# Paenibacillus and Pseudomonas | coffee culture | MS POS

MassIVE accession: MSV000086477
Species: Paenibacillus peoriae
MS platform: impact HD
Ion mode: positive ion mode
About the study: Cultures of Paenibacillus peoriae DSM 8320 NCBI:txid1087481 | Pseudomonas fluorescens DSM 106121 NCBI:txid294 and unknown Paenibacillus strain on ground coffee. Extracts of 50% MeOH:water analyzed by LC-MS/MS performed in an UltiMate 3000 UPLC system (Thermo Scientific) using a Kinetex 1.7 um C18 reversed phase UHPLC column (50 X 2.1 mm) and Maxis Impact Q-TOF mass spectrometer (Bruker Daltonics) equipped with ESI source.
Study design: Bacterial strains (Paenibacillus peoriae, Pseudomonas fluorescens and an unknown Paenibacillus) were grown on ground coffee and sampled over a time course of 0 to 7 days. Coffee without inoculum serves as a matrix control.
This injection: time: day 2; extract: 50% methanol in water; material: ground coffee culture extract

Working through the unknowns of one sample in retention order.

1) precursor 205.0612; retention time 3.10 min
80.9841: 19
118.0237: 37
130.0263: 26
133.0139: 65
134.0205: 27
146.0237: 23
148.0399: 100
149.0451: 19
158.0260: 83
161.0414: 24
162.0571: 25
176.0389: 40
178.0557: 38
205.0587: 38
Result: Ion formula probably C10H9N2O3+. The call may need more than this one scan. Much of the strong signal is not assigned to this ion.

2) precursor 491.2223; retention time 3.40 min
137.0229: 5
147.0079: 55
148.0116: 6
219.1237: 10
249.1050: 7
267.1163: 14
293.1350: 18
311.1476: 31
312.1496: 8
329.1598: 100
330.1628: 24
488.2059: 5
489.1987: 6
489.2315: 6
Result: Formula candidates: C25H35N2O6S+, score 0.13.

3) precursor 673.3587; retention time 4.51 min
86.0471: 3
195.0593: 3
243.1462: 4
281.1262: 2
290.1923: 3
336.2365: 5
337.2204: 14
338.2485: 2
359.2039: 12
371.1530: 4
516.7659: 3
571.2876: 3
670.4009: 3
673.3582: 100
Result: Not annotated.
